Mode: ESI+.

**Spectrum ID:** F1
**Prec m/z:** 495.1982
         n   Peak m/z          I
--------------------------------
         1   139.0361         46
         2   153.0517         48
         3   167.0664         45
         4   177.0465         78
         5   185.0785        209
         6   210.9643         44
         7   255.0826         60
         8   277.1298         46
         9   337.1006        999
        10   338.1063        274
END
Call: No formula scored well. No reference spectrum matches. RT 2.6 min.

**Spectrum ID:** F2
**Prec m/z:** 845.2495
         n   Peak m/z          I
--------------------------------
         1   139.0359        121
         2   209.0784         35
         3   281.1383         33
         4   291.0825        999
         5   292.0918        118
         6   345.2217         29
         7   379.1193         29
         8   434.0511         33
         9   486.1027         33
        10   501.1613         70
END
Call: Ion formula probably C40H45O20+. This ion alone may not settle the call. RT 2.9 min.

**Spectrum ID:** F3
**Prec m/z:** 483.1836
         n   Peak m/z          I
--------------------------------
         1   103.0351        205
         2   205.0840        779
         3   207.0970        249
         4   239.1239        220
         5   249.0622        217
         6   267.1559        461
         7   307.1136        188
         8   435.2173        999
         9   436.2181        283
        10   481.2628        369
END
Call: No formula scored well. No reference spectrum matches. RT 3.4 min.

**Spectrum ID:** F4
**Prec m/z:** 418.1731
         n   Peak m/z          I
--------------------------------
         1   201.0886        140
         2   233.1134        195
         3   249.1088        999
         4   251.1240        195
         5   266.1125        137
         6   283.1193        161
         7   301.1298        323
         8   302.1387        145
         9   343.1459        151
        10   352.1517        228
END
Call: No formula scored well. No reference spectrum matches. RT 3.6 min.

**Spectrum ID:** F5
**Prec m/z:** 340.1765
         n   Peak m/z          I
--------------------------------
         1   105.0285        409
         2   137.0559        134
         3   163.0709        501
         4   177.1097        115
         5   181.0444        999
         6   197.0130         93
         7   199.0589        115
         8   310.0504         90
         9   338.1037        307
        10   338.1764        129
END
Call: No formula scored well. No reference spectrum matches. RT 3.7 min.

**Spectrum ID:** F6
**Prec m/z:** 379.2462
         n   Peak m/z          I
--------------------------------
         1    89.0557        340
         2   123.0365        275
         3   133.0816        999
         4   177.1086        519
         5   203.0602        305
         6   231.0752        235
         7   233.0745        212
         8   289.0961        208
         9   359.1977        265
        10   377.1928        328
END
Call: Ion formula probably C22H35O5+. Some main peaks are unassigned, so the spectrum may be mixed. RT 3.7 min.

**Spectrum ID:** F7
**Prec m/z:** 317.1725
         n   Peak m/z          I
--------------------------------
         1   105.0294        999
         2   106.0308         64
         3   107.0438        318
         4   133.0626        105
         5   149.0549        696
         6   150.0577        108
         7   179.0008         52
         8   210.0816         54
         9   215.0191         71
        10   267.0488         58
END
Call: The ion is C19H25O4+. This scan alone may not settle the call. Some main peaks are unassigned, so the spectrum may be mixed. RT 4.0 min.

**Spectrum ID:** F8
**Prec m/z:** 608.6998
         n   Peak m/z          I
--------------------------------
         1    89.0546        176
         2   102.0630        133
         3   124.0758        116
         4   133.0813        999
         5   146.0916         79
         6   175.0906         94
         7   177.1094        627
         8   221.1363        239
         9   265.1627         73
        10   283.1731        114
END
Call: Low-mass fragments fit 146.0916 C5H12N3O2+, 124.0758 C7H10NO+. No formula scored well. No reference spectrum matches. RT 4.5 min.

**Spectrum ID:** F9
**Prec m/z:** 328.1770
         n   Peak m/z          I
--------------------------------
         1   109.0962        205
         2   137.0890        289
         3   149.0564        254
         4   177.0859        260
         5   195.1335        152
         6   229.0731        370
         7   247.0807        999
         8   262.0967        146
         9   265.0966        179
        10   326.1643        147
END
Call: No formula scored well. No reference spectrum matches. RT 5.2 min.

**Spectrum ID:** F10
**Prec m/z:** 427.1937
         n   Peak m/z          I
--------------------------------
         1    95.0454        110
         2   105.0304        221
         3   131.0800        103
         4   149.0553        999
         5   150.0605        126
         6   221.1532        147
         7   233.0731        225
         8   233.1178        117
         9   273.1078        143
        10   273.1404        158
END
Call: Ion formula probably C21H31O9+. This ion alone may not settle the call. Some main peaks are unassigned, so the spectrum may be mixed. RT 5.3 min.

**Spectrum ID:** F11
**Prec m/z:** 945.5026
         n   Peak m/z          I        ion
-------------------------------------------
         1   125.0541         31
         2   149.0905         27
         3   235.1253         32
         4   339.2651         44
         5   357.2773        999 C24H37O2+
         6   358.2794        168
         7   359.2762         33
         8   375.2869        141 C24H39O3+
         9   376.2848         74
        10   469.1879         29
END
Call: The ion is C48H81O14S2+. This scan alone may not settle the call. Estimated probability 0.97. RT 5.4 min.
Structure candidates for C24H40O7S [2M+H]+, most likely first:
  12% Ursodeoxycholic acid 3-sulfate, CC(CCC(=O)O)C1CCC2C3C(O)CC4CC(OS(=O)(=O)O)CCC4(C)C3CCC12C
  11% CC(CCC(=O)O)C1CCC2C3CCC4CC(OS(=O)(=O)O)CCC4(C)C3CC(O)C12C
  5% deoxycholic acid 12-sulfate, CC(CCC(=O)O)C1CCC2C3CCC4CC(O)CCC4(C)C3CC(OS(=O)(=O)O)C12C
  3% Chenodeoxycholic acid sulfate, CC(CCC(=O)O)C1CCC2C3C(OS(=O)(=O)O)CC4CC(O)CCC4(C)C3CCC12C
  69% other

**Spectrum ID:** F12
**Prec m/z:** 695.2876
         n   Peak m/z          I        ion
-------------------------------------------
         1   133.0839        104
         2   177.1085         71
         3   253.1581        186 C18H21O+
         4   365.1330        167
         5   515.2239        108 C26H36NaO9+
         6   575.2457        230
         7   635.2632        444 C30H44NaO13+
         8   636.2672        128
         9   637.2810         65
        10   695.2887        999 C32H48NaO15+ precursor
END
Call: Ion formula probably C32H48NaO15+. Estimated probability 0.85. RT 5.7 min.

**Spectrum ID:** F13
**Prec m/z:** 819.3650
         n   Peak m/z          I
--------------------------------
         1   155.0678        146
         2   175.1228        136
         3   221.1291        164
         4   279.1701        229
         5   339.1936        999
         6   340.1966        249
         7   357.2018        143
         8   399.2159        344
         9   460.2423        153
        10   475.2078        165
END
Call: Ion formula probably C38H59O19+. This ion alone may not settle the call. RT 5.9 min.

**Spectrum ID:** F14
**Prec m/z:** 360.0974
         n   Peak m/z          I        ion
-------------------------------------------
         1   105.0050        999 C3H2N2NaO+
         2   106.0113         56
         3   132.9999        127 C4H2N2NaO2+
         4   147.0068         48
         5   149.0243        169
         6   149.0978         49
         7   163.0355        415 C7H8NaO3+
         8   164.0372         70
         9   170.9821         51 C3H4N2NaO3S+
        10   177.0118        121 C8H5N2OS+
END
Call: Ion formula probably C15H19N3NaO4S+. Estimated probability 0.58. RT 6.0 min.

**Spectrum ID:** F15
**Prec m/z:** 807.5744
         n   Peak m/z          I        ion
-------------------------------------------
         1   133.0806         40
         2   177.1102         31
         3   282.2541         22
         4   357.2783         52 C24H37O2+
         5   358.2804         43
         6   413.2611         44
         7   415.2802        999 C24H40NaO4+
         8   416.2848        298
         9   433.2906        256 C24H42NaO5+
        10   434.2872         52
END
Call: The ion is C48H80NaO8+. This scan alone may not settle the call. Estimated probability 0.93. RT 6.3 min.

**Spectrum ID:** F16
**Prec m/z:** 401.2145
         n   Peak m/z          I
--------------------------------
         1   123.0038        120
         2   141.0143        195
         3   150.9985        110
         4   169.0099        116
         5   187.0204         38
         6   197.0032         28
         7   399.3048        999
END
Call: Ion formula probably C20H33O8+. This scan alone may not settle the call. Some main peaks are unassigned, so the spectrum may be mixed. RT 7.5 min.

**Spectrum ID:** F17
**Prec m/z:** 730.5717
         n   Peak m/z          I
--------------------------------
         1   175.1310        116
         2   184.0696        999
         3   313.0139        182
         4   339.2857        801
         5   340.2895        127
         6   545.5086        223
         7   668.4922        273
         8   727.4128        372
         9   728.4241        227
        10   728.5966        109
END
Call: The ion is C41H81NO7P+. RT 9.5 min.

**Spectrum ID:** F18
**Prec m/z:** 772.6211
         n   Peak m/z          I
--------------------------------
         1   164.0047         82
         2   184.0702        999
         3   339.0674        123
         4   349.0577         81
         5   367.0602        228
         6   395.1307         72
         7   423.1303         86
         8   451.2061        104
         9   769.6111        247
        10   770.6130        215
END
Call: Ion formula probably C44H87NO7P+. RT 9.9 min.

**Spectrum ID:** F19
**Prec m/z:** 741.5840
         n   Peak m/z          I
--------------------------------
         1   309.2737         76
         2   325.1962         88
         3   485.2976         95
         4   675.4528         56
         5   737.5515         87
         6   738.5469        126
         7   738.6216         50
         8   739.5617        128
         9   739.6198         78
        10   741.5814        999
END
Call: Ion formula probably C40H83N2NaO6P+. This ion alone may not settle the call. RT 10.5 min.

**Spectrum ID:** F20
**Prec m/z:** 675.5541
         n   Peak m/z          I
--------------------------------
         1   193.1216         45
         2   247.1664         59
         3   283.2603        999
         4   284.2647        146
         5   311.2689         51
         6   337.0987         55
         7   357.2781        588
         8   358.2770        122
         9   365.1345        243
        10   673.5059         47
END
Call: Ion formula probably C42H75O6+. The call may need more than this one scan. Some main peaks are unassigned, so the spectrum may be mixed. RT 10.6 min.

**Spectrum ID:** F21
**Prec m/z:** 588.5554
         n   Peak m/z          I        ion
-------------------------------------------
         1   161.1314        102  C12H17+
         2   261.1436        128
         3   275.1548         74
         4   276.1573         71
         5   283.2614        999 C18H35O2+
         6   284.2619        205
         7   303.1938        184
         8   307.2676         69
         9   447.3362         69
        10   586.4583         90
END
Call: C35H74NO5+; most likely C35H70O5 as [M+NH4]+. No structure assigned. This scan alone may not settle the call. Estimated probability 0.83. RT 11.2 min.
Structure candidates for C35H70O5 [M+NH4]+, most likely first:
  42% 2-[2-(2-tridecoxyethoxy)ethoxy]ethyl hexadecanoate, CCCCCCCCCCCCCCCC(=O)OCCOCCOCCOCCCCCCCCCCCCC
  58% other

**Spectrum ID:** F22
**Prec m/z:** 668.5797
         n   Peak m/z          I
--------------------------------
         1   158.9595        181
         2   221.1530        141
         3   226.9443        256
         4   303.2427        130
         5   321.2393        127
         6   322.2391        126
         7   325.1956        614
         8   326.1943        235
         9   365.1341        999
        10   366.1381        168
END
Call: No formula scored well. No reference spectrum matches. RT 12.9 min.

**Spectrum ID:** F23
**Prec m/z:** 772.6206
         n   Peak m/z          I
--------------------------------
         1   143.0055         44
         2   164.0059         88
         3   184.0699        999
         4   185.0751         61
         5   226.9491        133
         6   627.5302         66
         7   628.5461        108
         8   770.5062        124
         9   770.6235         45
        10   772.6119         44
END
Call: The ion is C44H87NO7P+. RT 13.2 min.

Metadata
Organism or sample type: Homo sapiens
Instrument: maXis
Study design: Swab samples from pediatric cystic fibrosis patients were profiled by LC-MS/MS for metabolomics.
Clinical group: pediatric cystic fibrosis
Method: maXis LC-MS/MS
Project: Pediatric CF samples
